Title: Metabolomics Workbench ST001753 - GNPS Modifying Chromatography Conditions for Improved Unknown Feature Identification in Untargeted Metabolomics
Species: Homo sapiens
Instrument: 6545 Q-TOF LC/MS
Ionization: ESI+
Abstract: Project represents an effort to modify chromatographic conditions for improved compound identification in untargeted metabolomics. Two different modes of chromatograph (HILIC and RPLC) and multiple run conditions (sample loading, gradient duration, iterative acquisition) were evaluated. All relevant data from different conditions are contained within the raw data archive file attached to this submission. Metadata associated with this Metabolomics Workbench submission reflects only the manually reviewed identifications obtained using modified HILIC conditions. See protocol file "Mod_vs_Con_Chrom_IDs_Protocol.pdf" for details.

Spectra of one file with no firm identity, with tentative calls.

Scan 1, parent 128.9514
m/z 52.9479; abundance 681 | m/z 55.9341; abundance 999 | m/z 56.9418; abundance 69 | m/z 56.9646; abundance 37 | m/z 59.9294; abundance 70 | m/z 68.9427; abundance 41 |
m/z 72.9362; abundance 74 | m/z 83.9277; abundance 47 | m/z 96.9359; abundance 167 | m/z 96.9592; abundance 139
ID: Likely inorganic or metal-containing ion. Estimated probability 0.80.

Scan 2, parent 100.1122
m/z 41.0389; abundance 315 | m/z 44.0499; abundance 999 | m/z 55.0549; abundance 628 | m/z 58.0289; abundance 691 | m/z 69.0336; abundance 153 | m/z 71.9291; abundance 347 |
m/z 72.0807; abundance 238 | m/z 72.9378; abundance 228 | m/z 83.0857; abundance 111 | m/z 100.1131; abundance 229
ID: Ion formula probably C6H14N+. The call may need more than this one scan. Estimated probability 0.84.
Peak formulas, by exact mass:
- 41.0389 = C3H5+ (loss of C3H9N)
- 44.0499 = C2H6N+ (loss of C4H8)
- 55.0549 = C4H7+ (loss of C2H7N)
- 72.0807 = C4H10N+ (loss of C2H4)
- 83.0857 = C6H11+ (loss of NH3)
Structure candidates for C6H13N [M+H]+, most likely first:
- CC1CCCCN1, p=9%
- Cyclohexylamine, NC1CCCCC1, p=5%
- none of these, p=86%

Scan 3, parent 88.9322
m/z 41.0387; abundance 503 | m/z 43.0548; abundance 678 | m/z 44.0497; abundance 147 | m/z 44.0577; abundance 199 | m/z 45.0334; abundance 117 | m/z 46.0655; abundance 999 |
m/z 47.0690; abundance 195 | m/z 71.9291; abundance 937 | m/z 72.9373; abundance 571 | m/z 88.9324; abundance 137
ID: Probably not a sample metabolite as such: iron adduct ion, FeHO2+. Estimated probability 0.97.

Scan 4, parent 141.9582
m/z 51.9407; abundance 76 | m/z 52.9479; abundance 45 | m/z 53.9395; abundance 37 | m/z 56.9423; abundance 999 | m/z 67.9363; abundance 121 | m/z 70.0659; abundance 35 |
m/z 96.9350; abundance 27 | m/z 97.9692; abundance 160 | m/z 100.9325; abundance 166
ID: Likely inorganic or metal-containing ion. Estimated probability 0.80.

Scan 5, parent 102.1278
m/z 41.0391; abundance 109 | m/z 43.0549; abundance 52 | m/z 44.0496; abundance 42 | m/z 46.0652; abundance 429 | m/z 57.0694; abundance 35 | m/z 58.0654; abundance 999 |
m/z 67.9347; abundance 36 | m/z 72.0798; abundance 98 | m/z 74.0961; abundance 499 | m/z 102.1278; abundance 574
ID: Likely Triethylamine, CCN(CC)CC (C6H15N, [M+H]+). Estimated probability 0.80.
Peak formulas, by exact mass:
- 41.0391 = C3H5+ (loss of C3H11N)
- 43.0549 = C3H7+ (loss of C3H9N)
- 44.0496 = C2H6N+ (loss of C4H10)
- 46.0652 = C2H8N+ (loss of C4H8)
- 58.0654 = C3H8N+ (loss of C3H8)
- 72.0798 = C4H10N+ (loss of C2H6)
- 74.0961 = C4H12N+ (loss of C2H4)
- 102.1278 = precursor
Structure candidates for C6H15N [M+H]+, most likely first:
- Triethylamine, CCN(CC)CC, p=80%
- none of these, p=20%

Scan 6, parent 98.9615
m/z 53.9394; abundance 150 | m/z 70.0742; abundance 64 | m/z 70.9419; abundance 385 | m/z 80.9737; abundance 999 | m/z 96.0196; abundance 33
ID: Likely inorganic or metal-containing ion. Estimated probability 0.80.

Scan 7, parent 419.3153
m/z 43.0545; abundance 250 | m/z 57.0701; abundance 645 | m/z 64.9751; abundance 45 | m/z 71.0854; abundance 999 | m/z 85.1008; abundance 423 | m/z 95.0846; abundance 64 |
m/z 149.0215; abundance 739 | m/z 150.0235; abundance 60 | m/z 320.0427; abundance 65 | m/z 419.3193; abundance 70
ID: Ion formula probably C26H43O4+. The call may need more than this one scan. Estimated probability 0.75.
Peak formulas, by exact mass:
- 43.0545 = C3H7+
- 57.0701 = C4H9+
- 71.0854 = C5H11+
- 85.1008 = C6H13+
- 95.0846 = C7H11+
- 419.3193 = precursor

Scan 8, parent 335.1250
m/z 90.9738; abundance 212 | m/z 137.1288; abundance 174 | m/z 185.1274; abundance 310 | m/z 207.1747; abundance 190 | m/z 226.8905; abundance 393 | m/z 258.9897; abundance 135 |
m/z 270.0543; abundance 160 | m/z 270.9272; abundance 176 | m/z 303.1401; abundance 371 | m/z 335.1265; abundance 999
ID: No annotation.

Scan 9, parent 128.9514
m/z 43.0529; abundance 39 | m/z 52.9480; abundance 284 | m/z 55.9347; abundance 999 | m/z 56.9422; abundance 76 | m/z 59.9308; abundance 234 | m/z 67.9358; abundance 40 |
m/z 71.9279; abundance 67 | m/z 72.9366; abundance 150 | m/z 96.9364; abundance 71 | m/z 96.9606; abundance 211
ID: Likely inorganic or metal-containing ion. Estimated probability 0.80.

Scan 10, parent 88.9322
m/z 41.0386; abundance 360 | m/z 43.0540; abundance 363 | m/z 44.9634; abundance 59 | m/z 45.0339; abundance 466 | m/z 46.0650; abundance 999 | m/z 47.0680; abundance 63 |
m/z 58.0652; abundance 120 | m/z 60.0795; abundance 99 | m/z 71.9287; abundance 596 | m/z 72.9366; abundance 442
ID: Probably not a sample metabolite as such: iron adduct ion, FeHO2+. Estimated probability 0.97.

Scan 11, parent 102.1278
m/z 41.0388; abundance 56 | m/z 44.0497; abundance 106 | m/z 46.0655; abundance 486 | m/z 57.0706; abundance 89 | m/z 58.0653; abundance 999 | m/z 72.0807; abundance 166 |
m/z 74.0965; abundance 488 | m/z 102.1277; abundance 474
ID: Likely Triethylamine, CCN(CC)CC (C6H15N, [M+H]+). Estimated probability 0.80.
Peak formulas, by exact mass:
- 41.0388 = C3H5+ (loss of C3H11N)
- 44.0497 = C2H6N+ (loss of C4H10)
- 46.0655 = C2H8N+ (loss of C4H8)
- 57.0706 = C4H9+ (loss of C2H7N)
- 58.0653 = C3H8N+ (loss of C3H8)
- 72.0807 = C4H10N+ (loss of C2H6)
- 74.0965 = C4H12N+ (loss of C2H4)
- 102.1277 = precursor
Structure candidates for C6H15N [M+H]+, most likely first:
- Triethylamine, CCN(CC)CC, p=80%
- none of these, p=20%

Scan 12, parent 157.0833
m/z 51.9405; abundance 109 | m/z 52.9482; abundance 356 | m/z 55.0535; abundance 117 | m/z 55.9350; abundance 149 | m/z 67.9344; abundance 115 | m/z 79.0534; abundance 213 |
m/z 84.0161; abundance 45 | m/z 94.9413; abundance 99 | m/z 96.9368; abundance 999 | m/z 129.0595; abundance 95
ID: Likely inorganic or metal-containing ion. Estimated probability 0.80.

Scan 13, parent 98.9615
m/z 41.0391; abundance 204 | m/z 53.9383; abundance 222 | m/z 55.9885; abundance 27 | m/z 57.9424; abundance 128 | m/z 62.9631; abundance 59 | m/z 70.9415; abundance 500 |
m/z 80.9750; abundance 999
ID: Likely inorganic or metal-containing ion. Estimated probability 0.80.

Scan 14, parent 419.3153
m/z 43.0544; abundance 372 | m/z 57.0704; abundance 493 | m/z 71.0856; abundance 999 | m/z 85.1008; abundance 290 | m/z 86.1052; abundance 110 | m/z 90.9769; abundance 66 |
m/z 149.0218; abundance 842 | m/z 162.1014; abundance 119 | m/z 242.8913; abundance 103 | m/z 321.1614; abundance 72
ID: Ion formula probably C26H43O4+. The call may need more than this one scan. Estimated probability 0.76.
Peak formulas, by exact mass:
- 43.0544 = C3H7+
- 57.0704 = C4H9+
- 71.0856 = C5H11+
- 85.1008 = C6H13+

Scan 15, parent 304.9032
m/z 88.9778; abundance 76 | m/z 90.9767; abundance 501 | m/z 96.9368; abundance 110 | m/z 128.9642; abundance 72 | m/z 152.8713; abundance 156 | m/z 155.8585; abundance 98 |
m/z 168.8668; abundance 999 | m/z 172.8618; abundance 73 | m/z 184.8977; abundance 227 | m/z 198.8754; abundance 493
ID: Likely inorganic or metal-containing ion. Estimated probability 0.80.

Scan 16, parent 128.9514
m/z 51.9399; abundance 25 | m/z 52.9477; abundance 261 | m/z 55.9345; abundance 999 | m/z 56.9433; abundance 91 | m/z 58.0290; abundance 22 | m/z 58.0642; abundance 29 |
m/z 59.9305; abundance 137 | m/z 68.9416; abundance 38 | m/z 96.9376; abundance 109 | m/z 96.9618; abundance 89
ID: Likely inorganic or metal-containing ion. Estimated probability 0.80.

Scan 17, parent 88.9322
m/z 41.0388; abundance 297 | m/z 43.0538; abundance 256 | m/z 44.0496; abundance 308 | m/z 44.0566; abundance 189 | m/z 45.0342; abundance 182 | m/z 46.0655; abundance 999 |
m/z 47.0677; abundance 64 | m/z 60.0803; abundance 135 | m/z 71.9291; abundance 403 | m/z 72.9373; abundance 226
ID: Probably not a sample metabolite as such: iron adduct ion, FeHO2+. Estimated probability 0.97.

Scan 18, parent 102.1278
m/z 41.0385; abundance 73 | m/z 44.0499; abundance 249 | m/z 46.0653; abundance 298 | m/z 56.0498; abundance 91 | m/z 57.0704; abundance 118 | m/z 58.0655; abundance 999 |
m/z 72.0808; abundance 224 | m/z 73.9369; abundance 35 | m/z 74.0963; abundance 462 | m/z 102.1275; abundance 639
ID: Likely Triethylamine, CCN(CC)CC (C6H15N, [M+H]+). Estimated probability 0.80.
Peak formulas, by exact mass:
- 41.0385 = C3H5+ (loss of C3H11N)
- 44.0499 = C2H6N+ (loss of C4H10)
- 46.0653 = C2H8N+ (loss of C4H8)
- 57.0704 = C4H9+ (loss of C2H7N)
- 58.0655 = C3H8N+ (loss of C3H8)
- 72.0808 = C4H10N+ (loss of C2H6)
- 74.0963 = C4H12N+ (loss of C2H4)
- 102.1275 = precursor
Structure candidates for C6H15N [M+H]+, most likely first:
- Triethylamine, CCN(CC)CC, p=80%
- none of these, p=20%

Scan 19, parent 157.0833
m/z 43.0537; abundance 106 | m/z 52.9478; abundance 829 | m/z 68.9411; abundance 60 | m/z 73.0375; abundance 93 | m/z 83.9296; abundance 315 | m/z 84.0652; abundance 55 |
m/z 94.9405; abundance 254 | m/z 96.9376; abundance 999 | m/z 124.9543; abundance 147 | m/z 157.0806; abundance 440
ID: Likely inorganic or metal-containing ion. Estimated probability 0.80.

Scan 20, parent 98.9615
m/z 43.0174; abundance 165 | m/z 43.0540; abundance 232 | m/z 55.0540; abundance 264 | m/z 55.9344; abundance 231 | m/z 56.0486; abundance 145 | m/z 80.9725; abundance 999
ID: Likely inorganic or metal-containing ion. Estimated probability 0.80.

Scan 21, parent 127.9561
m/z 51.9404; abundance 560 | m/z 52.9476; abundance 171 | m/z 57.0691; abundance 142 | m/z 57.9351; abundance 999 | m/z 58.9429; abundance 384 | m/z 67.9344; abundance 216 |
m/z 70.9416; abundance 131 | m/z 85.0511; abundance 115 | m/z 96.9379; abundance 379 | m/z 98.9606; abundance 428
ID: Likely inorganic or metal-containing ion. Estimated probability 0.80.

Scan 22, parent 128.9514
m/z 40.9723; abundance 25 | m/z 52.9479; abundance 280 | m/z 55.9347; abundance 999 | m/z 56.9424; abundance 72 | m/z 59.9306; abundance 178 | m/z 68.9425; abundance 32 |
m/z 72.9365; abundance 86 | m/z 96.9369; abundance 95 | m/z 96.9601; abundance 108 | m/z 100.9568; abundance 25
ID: Likely inorganic or metal-containing ion. Estimated probability 0.80.

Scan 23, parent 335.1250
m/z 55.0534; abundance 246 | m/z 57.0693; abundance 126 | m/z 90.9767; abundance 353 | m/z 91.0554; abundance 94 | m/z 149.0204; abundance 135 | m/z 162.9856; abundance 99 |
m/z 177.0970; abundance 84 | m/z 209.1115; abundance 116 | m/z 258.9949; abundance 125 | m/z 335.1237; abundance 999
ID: Ion formula probably C19H20NaO4+.

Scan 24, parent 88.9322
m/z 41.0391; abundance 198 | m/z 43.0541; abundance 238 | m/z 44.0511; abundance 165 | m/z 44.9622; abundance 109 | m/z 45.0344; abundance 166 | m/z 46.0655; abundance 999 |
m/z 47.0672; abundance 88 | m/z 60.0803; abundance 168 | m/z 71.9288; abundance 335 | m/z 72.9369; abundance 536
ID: Probably not a sample metabolite as such: iron adduct ion, FeHO2+. Estimated probability 0.97.

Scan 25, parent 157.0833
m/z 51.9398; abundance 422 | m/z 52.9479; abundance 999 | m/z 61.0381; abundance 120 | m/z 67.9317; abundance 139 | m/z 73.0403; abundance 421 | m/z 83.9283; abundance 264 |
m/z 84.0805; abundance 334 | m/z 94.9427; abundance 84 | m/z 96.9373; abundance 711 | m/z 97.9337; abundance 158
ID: Likely inorganic or metal-containing ion. Estimated probability 0.80.

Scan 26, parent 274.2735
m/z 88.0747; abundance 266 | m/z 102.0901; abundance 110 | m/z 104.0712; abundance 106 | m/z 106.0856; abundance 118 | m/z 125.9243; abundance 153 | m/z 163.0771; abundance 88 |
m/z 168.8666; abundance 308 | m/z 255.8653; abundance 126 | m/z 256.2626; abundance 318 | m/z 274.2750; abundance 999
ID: Tentatively Lauryldiethanolamine, CCCCCCCCCCCCN(CCO)CCO or a related isomer (C16H35NO2, [M+H]+). Estimated probability 0.55.
Peak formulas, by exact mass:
- 88.0747 = C4H10NO+
- 102.0901 = C5H12NO+
- 104.0712 = C4H10NO2+
- 106.0856 = C4H12NO2+
- 256.2626 = C16H34NO+ (loss of H2O)
- 274.2750 = precursor
Structure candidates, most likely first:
- Lauryldiethanolamine, CCCCCCCCCCCCN(CCO)CCO as [M+H]+, p=33%
- Palmitic acid, CCCCCCCCCCCCCCCC(=O)O as [M+NH4]+, p=15%
- none of these, p=52%

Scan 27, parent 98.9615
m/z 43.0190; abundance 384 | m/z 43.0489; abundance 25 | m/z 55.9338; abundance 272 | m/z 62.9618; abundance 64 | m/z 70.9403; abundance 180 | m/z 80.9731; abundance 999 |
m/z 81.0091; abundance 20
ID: Likely inorganic or metal-containing ion. Estimated probability 0.80.

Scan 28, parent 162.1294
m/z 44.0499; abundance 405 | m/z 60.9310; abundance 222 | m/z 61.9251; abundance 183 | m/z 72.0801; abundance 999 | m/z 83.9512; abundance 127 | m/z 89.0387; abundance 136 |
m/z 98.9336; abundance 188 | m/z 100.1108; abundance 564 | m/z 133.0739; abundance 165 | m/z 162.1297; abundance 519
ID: Low-mass fragments fit 89.0387 C7H5+, 72.0801 C4H10N+, 44.0499 C2H6N+.

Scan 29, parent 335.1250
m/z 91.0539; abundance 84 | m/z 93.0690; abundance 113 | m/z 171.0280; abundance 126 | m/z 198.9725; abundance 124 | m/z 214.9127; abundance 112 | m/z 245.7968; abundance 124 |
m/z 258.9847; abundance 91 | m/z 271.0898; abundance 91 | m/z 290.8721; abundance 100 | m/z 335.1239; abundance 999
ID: Ion formula probably C19H20NaO4+.

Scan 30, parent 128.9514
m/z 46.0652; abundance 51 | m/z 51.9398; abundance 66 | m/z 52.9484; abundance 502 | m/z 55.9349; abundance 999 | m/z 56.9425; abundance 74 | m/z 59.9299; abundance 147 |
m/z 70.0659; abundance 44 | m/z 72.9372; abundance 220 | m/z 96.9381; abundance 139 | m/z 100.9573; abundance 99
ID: Likely inorganic or metal-containing ion. Estimated probability 0.80.

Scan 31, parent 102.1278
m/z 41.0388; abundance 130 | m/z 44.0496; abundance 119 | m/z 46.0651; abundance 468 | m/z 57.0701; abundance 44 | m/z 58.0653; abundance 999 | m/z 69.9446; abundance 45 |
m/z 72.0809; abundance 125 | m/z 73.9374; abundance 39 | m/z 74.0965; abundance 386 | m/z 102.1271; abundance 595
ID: Likely Triethylamine, CCN(CC)CC (C6H15N, [M+H]+). Likely class: Organonitrogen compounds. Estimated probability 0.80.
Peak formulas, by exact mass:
- 41.0388 = C3H5+ (loss of C3H11N)
- 44.0496 = C2H6N+ (loss of C4H10)
- 46.0651 = C2H8N+ (loss of C4H8)
- 57.0701 = C4H9+ (loss of C2H7N)
- 58.0653 = C3H8N+ (loss of C3H8)
- 72.0809 = C4H10N+ (loss of C2H6)
- 74.0965 = C4H12N+ (loss of C2H4)
- 102.1271 = precursor
Structure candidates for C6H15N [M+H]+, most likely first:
- Triethylamine, CCN(CC)CC, p=80%
- none of these, p=20%

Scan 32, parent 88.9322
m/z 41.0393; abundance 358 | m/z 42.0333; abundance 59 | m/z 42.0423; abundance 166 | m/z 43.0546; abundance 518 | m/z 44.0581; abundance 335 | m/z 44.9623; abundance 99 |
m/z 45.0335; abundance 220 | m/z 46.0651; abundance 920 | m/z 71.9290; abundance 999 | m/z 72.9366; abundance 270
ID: Probably not a sample metabolite as such: iron adduct ion, FeHO2+. Estimated probability 0.97.

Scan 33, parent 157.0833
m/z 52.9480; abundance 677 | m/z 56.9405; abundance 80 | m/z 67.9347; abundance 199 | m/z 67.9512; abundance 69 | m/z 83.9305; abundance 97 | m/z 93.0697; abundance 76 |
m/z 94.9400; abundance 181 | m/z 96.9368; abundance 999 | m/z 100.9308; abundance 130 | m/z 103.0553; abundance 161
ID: Likely inorganic or metal-containing ion. Estimated probability 0.80.

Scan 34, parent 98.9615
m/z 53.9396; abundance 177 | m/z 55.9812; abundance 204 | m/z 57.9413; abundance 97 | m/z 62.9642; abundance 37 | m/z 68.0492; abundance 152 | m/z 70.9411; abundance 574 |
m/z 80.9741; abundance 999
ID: Likely inorganic or metal-containing ion. Estimated probability 0.80.
